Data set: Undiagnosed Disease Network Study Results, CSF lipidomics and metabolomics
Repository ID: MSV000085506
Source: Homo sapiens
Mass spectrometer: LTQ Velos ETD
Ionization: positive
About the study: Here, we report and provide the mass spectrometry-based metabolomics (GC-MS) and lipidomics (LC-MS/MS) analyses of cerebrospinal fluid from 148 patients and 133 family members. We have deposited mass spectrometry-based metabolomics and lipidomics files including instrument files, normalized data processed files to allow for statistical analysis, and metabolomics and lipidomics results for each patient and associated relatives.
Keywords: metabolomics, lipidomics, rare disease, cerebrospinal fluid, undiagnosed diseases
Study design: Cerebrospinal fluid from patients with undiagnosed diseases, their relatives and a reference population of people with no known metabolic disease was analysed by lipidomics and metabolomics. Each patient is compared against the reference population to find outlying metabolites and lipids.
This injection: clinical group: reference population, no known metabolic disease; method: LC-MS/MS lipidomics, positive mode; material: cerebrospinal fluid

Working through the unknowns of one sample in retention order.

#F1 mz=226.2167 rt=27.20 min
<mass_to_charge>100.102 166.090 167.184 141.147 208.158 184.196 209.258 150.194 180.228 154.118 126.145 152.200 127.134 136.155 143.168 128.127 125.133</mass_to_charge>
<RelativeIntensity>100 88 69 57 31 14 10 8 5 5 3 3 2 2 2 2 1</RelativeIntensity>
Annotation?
Ion formula probably C14H28NO+. This scan alone may not settle the call. Much of the strong signal is not assigned to this ion.

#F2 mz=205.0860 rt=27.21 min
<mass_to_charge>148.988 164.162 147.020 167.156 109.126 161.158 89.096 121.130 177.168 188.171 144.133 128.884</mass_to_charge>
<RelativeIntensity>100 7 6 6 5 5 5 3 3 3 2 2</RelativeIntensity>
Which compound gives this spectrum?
Ion formula probably C12H13O3+. This scan alone may not settle the call. Much of the strong signal is not assigned to this ion.

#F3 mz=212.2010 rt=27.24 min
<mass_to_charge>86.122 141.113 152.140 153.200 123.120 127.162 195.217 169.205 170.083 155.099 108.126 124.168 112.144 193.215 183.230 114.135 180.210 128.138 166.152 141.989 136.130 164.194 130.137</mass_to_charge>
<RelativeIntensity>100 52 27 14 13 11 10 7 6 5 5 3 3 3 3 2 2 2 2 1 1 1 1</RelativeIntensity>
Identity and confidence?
Ion formula probably C13H26NO+. This scan alone may not settle the call.

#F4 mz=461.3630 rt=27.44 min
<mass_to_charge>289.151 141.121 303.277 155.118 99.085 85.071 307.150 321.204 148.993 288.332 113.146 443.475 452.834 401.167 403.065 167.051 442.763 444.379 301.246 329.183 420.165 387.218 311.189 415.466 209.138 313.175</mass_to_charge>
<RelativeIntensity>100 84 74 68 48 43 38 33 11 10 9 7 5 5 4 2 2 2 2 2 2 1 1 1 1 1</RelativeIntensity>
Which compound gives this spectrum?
Ion formula probably C29H49O4+. This ion alone may not settle the call. Much of the strong signal is not assigned to this ion.

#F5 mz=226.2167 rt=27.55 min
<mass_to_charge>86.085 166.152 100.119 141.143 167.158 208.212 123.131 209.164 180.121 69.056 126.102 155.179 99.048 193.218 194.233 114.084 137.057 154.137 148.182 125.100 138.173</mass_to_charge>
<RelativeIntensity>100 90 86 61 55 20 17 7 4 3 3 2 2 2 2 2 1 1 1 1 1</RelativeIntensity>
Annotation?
Ion formula probably C14H28NO+. This scan alone may not settle the call. Much of the strong signal is not assigned to this ion.

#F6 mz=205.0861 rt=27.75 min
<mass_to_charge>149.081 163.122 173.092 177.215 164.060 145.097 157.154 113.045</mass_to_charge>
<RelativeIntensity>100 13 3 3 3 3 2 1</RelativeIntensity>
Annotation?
Ion formula probably C12H13O3+. This scan alone may not settle the call. Much of the strong signal is not assigned to this ion.

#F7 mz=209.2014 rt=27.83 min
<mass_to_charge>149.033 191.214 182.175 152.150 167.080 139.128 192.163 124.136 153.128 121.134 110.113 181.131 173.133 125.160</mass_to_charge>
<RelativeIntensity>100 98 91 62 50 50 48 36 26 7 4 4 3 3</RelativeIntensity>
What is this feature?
Composition C13H25N2+; not identified further. This scan alone may not settle the call.

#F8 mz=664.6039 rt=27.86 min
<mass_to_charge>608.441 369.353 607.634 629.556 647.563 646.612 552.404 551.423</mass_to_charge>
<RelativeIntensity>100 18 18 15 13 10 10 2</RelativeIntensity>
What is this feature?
Ion formula probably C45H78NO2+. Much of the strong signal is not assigned to this ion.

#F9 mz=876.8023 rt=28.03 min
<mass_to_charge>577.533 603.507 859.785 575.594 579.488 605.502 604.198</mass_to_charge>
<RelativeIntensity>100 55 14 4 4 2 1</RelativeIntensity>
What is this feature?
Ion formula probably C55H106NO6+. This scan alone may not settle the call.

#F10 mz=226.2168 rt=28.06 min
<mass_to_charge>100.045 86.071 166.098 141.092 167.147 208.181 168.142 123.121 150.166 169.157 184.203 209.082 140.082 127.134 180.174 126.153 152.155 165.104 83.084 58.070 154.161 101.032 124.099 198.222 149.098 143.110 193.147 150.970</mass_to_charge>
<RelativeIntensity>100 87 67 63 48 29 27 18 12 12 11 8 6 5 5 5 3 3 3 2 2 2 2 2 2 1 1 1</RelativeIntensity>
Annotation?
Ion formula probably C14H28NO+. This scan alone may not settle the call. Much of the strong signal is not assigned to this ion.

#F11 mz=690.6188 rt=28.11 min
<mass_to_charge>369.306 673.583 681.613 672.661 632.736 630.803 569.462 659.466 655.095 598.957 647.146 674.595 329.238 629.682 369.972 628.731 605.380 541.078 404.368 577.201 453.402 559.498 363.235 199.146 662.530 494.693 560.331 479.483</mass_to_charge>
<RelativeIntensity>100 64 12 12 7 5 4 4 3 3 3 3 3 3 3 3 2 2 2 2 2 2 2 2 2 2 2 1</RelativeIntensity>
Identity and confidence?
Ion formula probably C47H80NO2+.

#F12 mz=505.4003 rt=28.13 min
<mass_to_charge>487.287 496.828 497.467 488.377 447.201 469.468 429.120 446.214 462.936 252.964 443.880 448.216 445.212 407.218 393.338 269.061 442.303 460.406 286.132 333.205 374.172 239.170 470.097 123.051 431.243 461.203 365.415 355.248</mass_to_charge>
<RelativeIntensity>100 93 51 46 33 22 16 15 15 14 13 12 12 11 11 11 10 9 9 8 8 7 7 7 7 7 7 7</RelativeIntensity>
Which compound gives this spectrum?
Composition C30H53N2O4+; not identified further. This scan alone may not settle the call.

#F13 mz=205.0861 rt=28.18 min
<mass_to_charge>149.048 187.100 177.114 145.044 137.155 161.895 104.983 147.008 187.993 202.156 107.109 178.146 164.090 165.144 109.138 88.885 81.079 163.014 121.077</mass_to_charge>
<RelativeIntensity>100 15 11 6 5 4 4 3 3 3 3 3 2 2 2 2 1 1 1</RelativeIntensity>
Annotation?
Composition C12H13O3+; not identified further. This scan alone may not settle the call. Much of the strong signal is not assigned to this ion.

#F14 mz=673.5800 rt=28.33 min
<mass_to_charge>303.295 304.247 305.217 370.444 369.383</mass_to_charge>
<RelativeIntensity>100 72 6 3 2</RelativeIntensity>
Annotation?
Ion formula probably C45H76NaO2+. The selected precursor is its M+2 isotope peak.

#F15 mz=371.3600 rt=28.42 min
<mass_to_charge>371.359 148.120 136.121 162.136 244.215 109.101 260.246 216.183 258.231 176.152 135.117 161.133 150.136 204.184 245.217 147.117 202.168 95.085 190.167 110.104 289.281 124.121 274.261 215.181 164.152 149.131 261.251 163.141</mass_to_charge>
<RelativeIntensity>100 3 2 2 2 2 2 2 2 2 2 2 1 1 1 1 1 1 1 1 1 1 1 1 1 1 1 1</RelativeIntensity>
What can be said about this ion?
Fragments with one fitting formula: 161.133 C12H17+, 147.117 C11H15+, 135.117 C10H15+, 109.101 C8H13+, 95.085 C7H11+. Formula: undetermined. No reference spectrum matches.

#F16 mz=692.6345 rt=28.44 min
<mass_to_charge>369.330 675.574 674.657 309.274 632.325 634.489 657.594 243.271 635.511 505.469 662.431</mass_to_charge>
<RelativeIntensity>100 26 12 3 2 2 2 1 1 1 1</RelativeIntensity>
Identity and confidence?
Ion formula probably C47H82NO2+. This scan alone may not settle the call. Much of the strong signal is not assigned to this ion.

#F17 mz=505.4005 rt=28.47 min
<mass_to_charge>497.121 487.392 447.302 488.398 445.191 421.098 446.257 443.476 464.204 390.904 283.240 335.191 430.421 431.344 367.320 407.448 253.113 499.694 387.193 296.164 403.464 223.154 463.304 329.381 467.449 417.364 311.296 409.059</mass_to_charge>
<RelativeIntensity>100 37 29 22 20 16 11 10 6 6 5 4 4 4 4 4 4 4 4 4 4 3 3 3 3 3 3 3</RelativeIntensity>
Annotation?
Ion formula probably C30H53N2O4+.

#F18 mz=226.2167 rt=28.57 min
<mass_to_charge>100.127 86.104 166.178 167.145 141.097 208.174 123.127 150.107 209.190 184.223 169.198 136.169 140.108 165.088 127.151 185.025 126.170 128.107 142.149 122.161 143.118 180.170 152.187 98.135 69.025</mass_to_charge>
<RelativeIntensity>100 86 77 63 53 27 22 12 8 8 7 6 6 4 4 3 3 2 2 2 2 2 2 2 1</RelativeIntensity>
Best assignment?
Ion formula probably C14H28NO+. This scan alone may not settle the call. Much of the strong signal is not assigned to this ion.

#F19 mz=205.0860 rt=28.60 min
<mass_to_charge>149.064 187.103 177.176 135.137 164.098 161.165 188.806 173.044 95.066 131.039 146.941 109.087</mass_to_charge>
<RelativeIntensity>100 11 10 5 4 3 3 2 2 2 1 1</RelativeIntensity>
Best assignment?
Ion formula probably C12H13O3+. This scan alone may not settle the call. Much of the strong signal is not assigned to this ion.
